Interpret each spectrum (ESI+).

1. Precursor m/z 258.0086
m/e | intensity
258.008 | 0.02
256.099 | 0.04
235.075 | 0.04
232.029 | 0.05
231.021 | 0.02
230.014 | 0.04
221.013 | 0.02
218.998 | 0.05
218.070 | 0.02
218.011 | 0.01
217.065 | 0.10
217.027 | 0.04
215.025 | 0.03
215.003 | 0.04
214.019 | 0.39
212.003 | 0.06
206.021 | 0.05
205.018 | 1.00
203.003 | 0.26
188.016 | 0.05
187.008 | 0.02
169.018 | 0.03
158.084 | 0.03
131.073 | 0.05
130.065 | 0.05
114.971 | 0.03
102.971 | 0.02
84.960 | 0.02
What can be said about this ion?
Probably not a sample metabolite as such: iron adduct ion, FeC11H10N2O2+. This scan alone may not settle the call. Collision energy 20.

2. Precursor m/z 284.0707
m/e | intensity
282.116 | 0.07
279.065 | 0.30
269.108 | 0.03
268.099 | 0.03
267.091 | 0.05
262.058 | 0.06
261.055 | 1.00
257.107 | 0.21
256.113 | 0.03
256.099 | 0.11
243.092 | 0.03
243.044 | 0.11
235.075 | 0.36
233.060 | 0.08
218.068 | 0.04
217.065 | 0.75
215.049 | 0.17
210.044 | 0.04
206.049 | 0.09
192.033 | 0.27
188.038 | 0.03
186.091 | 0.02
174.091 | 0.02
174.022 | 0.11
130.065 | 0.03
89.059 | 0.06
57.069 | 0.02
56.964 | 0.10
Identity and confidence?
Likely metal adduct ion. Collision energy 30.

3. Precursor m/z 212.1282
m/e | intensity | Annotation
212.128 | 0.09 | C11H18NO3+ (precursor)
115.058 | 0.03 | 
114.055 | 1.00 | C5H8NO2+
74.024 | 0.01 | 
68.050 | 0.03 | 
Best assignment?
Tentative composition C11H18NO3+. Collision energy 20.

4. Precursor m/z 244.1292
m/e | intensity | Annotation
244.129 | 0.03 | C10H18N3O4+ (precursor)
218.096 | 0.02 | 
115.069 | 0.03 | 
114.066 | 1.00 | C4H8N3O+
84.960 | 0.01 | 
Identity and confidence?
Tentative composition C10H18N3O4+. Collision energy 25.

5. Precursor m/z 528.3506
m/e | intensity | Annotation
528.351 | 0.67 | C24H46N7O6+ (precursor)
512.328 | 0.05 | 
511.324 | 0.33 | C24H43N6O6+
510.340 | 0.12 | C24H44N7O5+
493.313 | 0.02 | 
401.286 | 0.07 | C18H37N6O4+
384.259 | 0.03 | 
383.276 | 0.07 | C18H35N6O3+
366.250 | 0.02 | 
359.248 | 0.04 | 
358.245 | 0.43 | C16H32N5O4+
342.222 | 0.03 | 
341.218 | 0.55 | C16H29N4O4+
340.234 | 0.07 | C16H30N5O3+
323.208 | 0.06 | C16H27N4O3+
298.176 | 0.12 | C14H24N3O4+
231.181 | 0.06 | C10H23N4O2+
215.139 | 0.08 | C10H19N2O3+
214.155 | 0.09 | C10H20N3O2+
213.171 | 0.04 | 
197.128 | 0.08 | C10H17N2O2+
196.144 | 0.06 | C10H18N3O+
188.139 | 0.06 | C8H18N3O2+
172.116 | 0.04 | 
172.097 | 0.09 | C8H14NO3+
171.113 | 1.00 | C8H15N2O2+
154.086 | 0.49 | C8H12NO2+
153.102 | 0.03 | 
Best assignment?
Tentative composition C24H46N7O6+. Collision energy 30.
Candidates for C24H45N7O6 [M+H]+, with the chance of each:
CCNCC(=O)N(CC)CC(=O)N(CC)CC(=O)N(CC)CC(=O)N(CC)CC(=O)N(CC)CC(N)=O, p=0.20
other, p=0.80

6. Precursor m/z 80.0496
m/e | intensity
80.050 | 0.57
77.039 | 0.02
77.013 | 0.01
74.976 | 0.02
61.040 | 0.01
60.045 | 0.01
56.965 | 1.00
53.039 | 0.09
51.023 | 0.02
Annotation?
Ion formula C5H6N+; adduct and structure open. Much of the strong signal is not assigned to this ion. Collision energy 30.

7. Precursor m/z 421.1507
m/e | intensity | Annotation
421.151 | 0.81 | C22H21N4O5+ (precursor)
404.123 | 0.11 | 
377.160 | 0.16 | C21H21N4O3+
376.128 | 0.09 | 
375.145 | 0.11 | C21H19N4O3+
360.134 | 0.11 | C21H18N3O3+
358.118 | 0.06 | C21H16N3O3+
350.113 | 0.08 | C19H16N3O4+
349.138 | 0.13 | 
348.134 | 1.00 | C20H18N3O3+
343.107 | 0.06 | C21H15N2O3+
333.171 | 0.20 | C20H21N4O+
333.124 | 0.06 | C20H17N2O3+
332.139 | 0.08 | C20H18N3O2+
331.108 | 0.37 | C20H15N2O3+
330.123 | 0.05 | C20H16N3O2+
316.144 | 0.13 | C20H18N3O+
304.145 | 0.06 | C19H18N3O+
303.113 | 0.08 | C19H15N2O2+
302.129 | 0.09 | C19H16N3O+
287.118 | 0.14 | C19H15N2O+
286.110 | 0.06 | 
285.102 | 0.07 | C19H13N2O+
275.118 | 0.07 | C18H15N2O+
274.110 | 0.06 | 
217.061 | 0.11 | C11H9N2O3+
203.081 | 0.09 | C11H11N2O2+
161.071 | 0.05 | C9H9N2O+
What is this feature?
Ion C22H21N4O5+, likely [M+H]+ of C22H20N4O5; structure open. Collision energy 25.

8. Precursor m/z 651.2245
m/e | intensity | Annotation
550.538 | 0.02 | 
550.040 | 0.02 | 
535.036 | 0.02 | 
522.030 | 0.03 | 
520.033 | 0.01 | 
518.035 | 0.02 | 
517.529 | 0.02 | 
475.748 | 0.02 | 
448.139 | 0.13 | 
447.506 | 0.02 | 
447.134 | 1.00 | 
447.008 | 0.02 | 
435.005 | 0.02 | 
431.112 | 0.02 | 
430.108 | 0.20 | 
402.113 | 0.06 | 
388.960 | 0.01 | 
333.041 | 0.03 | 
316.061 | 0.08 | 
279.066 | 0.04 | 
261.055 | 0.13 | 
249.061 | 0.02 | 
227.079 | 0.02 | 
205.097 | 0.04 | C11H13N2O2+
188.071 | 0.10 | 
159.092 | 0.03 | 
131.068 | 0.03 | 
130.065 | 0.44 | C9H8N+
What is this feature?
Tentative composition C34H36N4NaO6S+. Collision energy 25.

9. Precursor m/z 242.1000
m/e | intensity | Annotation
242.100 | 1.00 | C9H17NNaO5+ (precursor)
235.075 | 0.03 | 
233.060 | 0.01 | 
225.093 | 0.01 | 
224.089 | 0.14 | C9H15NNaO4+
217.065 | 0.09 | 
215.049 | 0.04 | 
206.049 | 0.02 | 
197.128 | 0.01 | 
194.079 | 0.01 | C8H13NNaO3+
192.033 | 0.05 | 
188.038 | 0.01 | 
177.007 | 0.01 | 
174.023 | 0.03 | 
171.063 | 0.01 | C6H12NaO4+
153.052 | 0.10 | C6H10NaO3+
130.065 | 0.01 | 
125.057 | 0.01 | C5H10NaO2+
112.037 | 0.13 | C3H7NNaO2+
86.096 | 0.02 | C5H12N+
84.960 | 0.01 | 
84.044 | 0.01 | C4H6NO+
57.070 | 0.01 | 
56.965 | 0.03 | 
Annotation?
[M+Na]+ of C9H17NO5; best candidate, uncertain: pantothenic acid, CC(C)(CO)C(O)C(=O)NCCC(=O)O. Collision energy 25.
Candidates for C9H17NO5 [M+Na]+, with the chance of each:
pantothenic acid, CC(C)(CO)C(O)C(=O)NCCC(=O)O, p=0.54
other, p=0.46

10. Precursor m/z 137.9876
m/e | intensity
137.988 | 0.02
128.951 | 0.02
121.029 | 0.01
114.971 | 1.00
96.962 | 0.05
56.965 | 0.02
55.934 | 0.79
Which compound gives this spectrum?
Likely inorganic or metal-containing ion. Collision energy 25.

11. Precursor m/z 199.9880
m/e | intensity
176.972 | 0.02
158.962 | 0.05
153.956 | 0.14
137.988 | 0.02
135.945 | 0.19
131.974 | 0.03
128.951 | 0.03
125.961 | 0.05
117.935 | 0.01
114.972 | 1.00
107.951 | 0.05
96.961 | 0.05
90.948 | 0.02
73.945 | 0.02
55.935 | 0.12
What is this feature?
Likely inorganic or metal-containing ion. Collision energy 25.

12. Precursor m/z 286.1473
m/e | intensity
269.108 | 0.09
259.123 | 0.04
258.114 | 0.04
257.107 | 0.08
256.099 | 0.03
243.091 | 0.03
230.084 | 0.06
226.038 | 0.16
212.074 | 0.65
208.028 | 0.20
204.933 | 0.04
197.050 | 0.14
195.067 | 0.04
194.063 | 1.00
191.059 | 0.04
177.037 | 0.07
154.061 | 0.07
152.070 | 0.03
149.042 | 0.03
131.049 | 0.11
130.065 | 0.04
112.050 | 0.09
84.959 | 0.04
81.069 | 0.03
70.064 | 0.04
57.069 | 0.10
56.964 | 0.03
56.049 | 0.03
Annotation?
Ion C14H24NO3S+, likely [M+H]+ of C14H23NO3S; structure open. Much of the strong signal is not assigned to this ion. Collision energy 30.

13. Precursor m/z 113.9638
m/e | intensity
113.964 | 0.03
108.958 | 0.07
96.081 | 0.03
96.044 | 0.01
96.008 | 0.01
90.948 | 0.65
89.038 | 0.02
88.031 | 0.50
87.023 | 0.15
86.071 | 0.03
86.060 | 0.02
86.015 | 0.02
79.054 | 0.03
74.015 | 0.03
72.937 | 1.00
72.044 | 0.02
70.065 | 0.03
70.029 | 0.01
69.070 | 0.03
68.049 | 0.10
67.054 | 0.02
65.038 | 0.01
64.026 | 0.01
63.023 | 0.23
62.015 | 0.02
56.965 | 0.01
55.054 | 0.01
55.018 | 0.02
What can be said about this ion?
Probably not a sample metabolite as such: iron adduct ion, FeC2H4NO+. Collision energy 30.

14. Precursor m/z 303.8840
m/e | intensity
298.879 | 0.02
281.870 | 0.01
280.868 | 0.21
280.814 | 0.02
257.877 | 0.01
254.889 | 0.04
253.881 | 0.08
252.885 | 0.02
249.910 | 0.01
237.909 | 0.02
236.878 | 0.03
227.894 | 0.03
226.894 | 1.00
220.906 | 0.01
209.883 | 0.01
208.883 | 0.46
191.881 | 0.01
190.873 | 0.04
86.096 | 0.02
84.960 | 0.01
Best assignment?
Likely inorganic or metal-containing ion. Collision energy 25.

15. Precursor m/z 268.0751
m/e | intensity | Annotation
268.076 | 0.01 | C11H14N3O3S+ (precursor)
245.033 | 0.01 | 
222.070 | 0.01 | 
205.038 | 0.01 | 
193.919 | 0.02 | 
182.047 | 0.04 | 
181.043 | 1.00 | C8H9N2OS+
179.027 | 0.01 | 
175.908 | 0.02 | 
136.062 | 0.02 | 
132.987 | 0.01 | 
131.974 | 0.01 | 
130.065 | 0.02 | 
113.964 | 0.01 | 
109.101 | 0.01 | 
95.086 | 0.03 | 
88.039 | 0.11 | C3H6NO2+
85.028 | 0.01 | 
84.960 | 0.02 | 
81.070 | 0.02 | 
80.948 | 0.01 | 
72.081 | 0.01 | 
71.086 | 0.02 | 
70.065 | 0.01 | 
69.070 | 0.02 | 
67.054 | 0.01 | 
57.070 | 0.03 | 
56.965 | 0.02 | 
Which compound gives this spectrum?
[M+H]+ of C11H13N3O3S; best candidate, uncertain: COc1ccc2nc(SCC(N)C(=O)O)[nH]c2c1. Collision energy 30.
Candidates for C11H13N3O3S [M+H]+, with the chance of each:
COc1ccc2nc(SCC(N)C(=O)O)[nH]c2c1, p=0.69
other, p=0.31

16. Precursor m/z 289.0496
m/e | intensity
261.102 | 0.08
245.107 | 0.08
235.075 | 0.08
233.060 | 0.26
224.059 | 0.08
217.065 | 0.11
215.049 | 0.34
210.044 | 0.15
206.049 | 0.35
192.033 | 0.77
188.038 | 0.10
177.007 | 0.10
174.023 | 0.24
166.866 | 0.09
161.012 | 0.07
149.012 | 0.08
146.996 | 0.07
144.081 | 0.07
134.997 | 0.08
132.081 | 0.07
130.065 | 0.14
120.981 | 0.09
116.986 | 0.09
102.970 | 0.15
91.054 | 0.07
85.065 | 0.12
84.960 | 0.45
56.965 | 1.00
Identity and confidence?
Probably not a sample metabolite as such: calcium adduct ion, CaC12H13N2O4+. Collision energy 50.

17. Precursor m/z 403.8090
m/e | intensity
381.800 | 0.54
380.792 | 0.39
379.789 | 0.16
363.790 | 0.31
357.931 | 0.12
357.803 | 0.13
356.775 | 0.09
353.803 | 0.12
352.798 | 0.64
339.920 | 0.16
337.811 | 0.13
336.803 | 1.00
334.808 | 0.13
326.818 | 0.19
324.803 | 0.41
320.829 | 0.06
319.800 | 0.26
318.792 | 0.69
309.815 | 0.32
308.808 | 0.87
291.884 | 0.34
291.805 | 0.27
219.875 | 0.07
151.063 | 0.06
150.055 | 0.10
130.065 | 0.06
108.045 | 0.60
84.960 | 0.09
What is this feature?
Likely inorganic or metal-containing ion. Collision energy 25.

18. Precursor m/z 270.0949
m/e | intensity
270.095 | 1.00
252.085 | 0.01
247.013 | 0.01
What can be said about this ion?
Ion formula C10H17NNaO6+; adduct and structure open. This scan alone may not settle the call. Collision energy 10.

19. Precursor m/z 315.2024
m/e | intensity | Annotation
315.203 | 0.14 | C14H27N4O4+ (precursor)
299.180 | 0.03 | 
299.118 | 0.07 | 
298.176 | 0.31 | C14H24N3O4+
298.136 | 0.02 | 
297.192 | 0.01 | 
297.103 | 0.01 | 
281.150 | 0.06 | 
273.103 | 0.01 | 
271.123 | 0.05 | 
270.115 | 0.02 | 
269.107 | 0.03 | 
261.055 | 0.01 | 
189.143 | 0.01 | 
188.139 | 0.22 | C8H18N3O2+
172.116 | 0.05 | 
172.097 | 0.03 | 
171.113 | 1.00 | C8H15N2O2+
170.129 | 0.03 | 
154.086 | 0.16 | C8H12NO2+
153.102 | 0.02 | 
128.071 | 0.02 | 
102.091 | 0.03 | 
Which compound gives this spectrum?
Tentative composition C14H27N4O4+. Collision energy 20.

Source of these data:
Organism listed for the study: Homo sapiens
Study: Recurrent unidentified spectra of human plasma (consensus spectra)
